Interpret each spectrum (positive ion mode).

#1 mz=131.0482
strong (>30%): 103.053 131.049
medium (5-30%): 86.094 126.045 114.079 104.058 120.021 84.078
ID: The ion is C9H7O+. This scan alone may not settle the call. RT 0.7 min.
Peak assignments: 131.049 C9H7O+ precursor; 103.053 C8H7+
Ranked candidates for C9H8O2 [M+H-H2O]+: Cinnamic acid, O=C(O)C=Cc1ccccc1 0.30; none of these 0.70

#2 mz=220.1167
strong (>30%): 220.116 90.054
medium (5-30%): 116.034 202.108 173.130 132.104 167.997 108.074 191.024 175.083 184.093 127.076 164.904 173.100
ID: Likely formula C9H17NO5 ([M+H]+, ion C9H18NO5+). RT 0.9 min.

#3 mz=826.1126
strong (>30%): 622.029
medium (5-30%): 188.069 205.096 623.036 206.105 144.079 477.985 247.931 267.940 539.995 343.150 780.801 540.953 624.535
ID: Precursor loses C8H13NO5 to 623.036. By mass alone: 144.079 C10H10N+. RT 1.5 min.

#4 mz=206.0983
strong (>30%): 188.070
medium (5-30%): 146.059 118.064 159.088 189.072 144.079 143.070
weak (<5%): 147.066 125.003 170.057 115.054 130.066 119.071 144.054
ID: By mass alone: 144.079 C10H10N+, 118.064 C8H8N+. RT 1.5 min.

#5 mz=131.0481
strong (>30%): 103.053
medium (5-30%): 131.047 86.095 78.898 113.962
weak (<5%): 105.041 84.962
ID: Precursor loses CO to 103.053. By mass alone: 103.053 C8H7+. RT 0.7 min.

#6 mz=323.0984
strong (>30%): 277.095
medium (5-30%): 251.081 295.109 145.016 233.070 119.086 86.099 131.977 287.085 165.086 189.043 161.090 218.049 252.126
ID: [M+H]+ of C11H19N2O7P; best candidate, uncertain: CC(C)(C)c1onc(OCP(=O)(O)O)c1CC(N)C(=O)O. This scan alone may not settle the call. RT 1.8 min.
Peak assignments: 277.095 C10H18N2O5P+; 165.086 C5H13N2O4+; 161.090 C6H13N2O3+
Ranked candidates for C11H19N2O7P [M+H]+: CC(C)(C)c1onc(OCP(=O)(O)O)c1CC(N)C(=O)O 0.56; none of these 0.44

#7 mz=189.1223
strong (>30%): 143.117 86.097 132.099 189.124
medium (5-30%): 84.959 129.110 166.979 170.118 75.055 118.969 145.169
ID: Likely Gly-Leu, CC(C)CC(NC(=O)CN)C(=O)O or a close isomer (C8H16N2O3, [M+H]+). This scan alone may not settle the call. RT 0.9 min.
Peak assignments: 189.124 C8H17N2O3+ precursor; 143.117 C7H15N2O+; 86.097 C5H12N+; 75.055 C2H7N2O+
Ranked candidates for C8H16N2O3 [M+H]+: Gly-Leu, CC(C)CC(NC(=O)CN)C(=O)O 0.74; Gly-Ile, CCC(C)C(NC(=O)CN)C(=O)O 0.03; none of these 0.23

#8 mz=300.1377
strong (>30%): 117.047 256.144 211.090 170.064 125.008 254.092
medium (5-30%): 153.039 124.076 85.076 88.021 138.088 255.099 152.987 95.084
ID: By mass alone: 124.076 C7H10NO+, 85.076 C4H9N2+. RT 0.6 min.

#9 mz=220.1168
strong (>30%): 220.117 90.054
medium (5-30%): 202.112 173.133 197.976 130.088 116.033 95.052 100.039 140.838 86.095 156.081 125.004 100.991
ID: Likely formula C9H17NO5 ([M+H]+, ion C9H18NO5+). RT 0.9 min.

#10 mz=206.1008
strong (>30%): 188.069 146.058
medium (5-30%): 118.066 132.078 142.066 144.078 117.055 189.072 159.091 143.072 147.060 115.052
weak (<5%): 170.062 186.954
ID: By mass alone: 117.055 C5H9O3+. RT 1.4 min.

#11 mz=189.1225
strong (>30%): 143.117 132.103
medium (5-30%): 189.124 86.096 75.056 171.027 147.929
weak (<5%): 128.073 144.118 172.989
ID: Likely formula C8H16N2O3 ([M+H]+, ion C8H17N2O3+). Class: Carboxylic acids and derivatives. This scan alone may not settle the call. RT 0.9 min.
Peak assignments: 189.124 C8H17N2O3+ precursor; 143.117 C7H15N2O+; 86.096 C5H12N+; 75.056 C2H7N2O+
Ranked candidates for C8H16N2O3 [M+H]+: Gly-Leu, CC(C)CC(NC(=O)CN)C(=O)O 0.30; Gly-Ile, CCC(C)C(NC(=O)CN)C(=O)O 0.10; none of these 0.60

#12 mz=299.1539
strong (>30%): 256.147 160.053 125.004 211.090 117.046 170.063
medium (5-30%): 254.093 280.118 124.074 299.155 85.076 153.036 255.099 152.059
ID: Precursor loses HNCO to 256.147. By mass alone: 85.076 C4H9N2+. RT 0.7 min.

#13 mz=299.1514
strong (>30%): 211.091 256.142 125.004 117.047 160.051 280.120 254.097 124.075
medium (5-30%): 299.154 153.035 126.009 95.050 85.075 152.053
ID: By mass alone: 95.050 C6H7O+, 85.075 C4H9N2+. RT 0.7 min.

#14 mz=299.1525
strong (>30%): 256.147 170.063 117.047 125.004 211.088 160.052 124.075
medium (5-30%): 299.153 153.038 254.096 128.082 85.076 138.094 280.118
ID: Ranked ion formulas (unconfirmed): C13H23N4O2S+ (score 0.17, explains 73%). Precursor loses HNCO to 256.147. By mass alone: 85.076 C4H9N2+. RT 0.7 min.

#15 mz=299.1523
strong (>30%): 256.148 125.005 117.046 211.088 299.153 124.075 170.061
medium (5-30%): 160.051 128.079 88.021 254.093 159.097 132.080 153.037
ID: Precursor loses C2H7N to 254.093. By mass alone: 132.080 C9H10N+. RT 0.7 min.

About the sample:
Organism: Homo sapiens
Instrument: maXis impact HD
Study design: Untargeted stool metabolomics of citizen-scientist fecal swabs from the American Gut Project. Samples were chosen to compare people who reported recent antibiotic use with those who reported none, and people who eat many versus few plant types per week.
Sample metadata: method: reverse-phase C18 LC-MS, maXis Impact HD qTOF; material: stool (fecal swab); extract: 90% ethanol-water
Title: American Gut Phase 1 - Metabolomics
Repository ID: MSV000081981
